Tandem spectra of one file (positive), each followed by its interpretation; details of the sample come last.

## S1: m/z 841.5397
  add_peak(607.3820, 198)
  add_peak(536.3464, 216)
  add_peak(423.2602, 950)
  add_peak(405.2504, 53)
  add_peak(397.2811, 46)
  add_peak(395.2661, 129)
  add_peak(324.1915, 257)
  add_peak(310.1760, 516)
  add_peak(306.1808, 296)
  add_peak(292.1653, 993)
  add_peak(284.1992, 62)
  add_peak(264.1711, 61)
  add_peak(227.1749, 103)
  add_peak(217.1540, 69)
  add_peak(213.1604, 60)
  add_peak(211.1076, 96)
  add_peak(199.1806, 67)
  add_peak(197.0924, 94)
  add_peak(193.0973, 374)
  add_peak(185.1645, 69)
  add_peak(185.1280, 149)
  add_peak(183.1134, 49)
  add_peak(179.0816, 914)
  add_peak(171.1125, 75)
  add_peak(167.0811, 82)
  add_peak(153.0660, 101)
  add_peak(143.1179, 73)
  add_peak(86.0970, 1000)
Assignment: Low-mass fragments fit 153.0660 C7H9N2O2+, 143.1179 C7H15N2O+, 86.0970 C5H12N+. Often a marker: 86.0970 (leucine or isoleucine immonium); isomers are possible. Retention 7.5 min.

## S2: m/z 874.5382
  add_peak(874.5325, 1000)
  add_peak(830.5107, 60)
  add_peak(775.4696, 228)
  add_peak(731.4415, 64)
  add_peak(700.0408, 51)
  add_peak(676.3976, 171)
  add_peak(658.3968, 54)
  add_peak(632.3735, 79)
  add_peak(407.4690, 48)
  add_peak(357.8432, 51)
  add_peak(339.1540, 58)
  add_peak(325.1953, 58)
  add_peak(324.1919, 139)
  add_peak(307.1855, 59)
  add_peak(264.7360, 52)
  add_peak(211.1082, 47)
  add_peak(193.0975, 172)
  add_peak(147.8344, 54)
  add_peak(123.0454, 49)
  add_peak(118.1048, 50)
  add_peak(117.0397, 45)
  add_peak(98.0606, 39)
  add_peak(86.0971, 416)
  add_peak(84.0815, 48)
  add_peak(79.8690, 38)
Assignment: Low-mass fragments fit 98.0606 C5H8NO+, 86.0971 C5H12N+, 84.0815 C5H10N+. Often a marker: 86.0971 (leucine or isoleucine immonium); isomers are possible. Retention 7.6 min.

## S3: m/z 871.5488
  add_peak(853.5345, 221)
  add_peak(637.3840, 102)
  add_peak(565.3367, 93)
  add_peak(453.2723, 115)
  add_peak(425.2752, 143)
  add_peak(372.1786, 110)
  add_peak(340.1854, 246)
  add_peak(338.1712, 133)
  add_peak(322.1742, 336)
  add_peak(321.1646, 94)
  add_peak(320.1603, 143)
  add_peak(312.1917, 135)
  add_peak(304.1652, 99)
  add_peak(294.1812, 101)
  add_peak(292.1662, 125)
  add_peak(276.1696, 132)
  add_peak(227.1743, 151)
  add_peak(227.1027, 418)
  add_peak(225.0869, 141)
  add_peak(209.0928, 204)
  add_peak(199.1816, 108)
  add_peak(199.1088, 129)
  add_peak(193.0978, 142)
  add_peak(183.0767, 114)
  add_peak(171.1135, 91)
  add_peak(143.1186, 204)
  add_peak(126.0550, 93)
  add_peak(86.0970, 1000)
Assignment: Low-mass fragments fit 171.1135 C8H15N2O2+, 143.1186 C7H15N2O+, 126.0550 C6H8NO2+, 86.0970 C5H12N+. Often a marker: 86.0970 (leucine or isoleucine immonium); isomers are possible. Retention 7.5 min.

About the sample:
Source given for the study: environmental samples
Acquired on: Q Exactive
Preparation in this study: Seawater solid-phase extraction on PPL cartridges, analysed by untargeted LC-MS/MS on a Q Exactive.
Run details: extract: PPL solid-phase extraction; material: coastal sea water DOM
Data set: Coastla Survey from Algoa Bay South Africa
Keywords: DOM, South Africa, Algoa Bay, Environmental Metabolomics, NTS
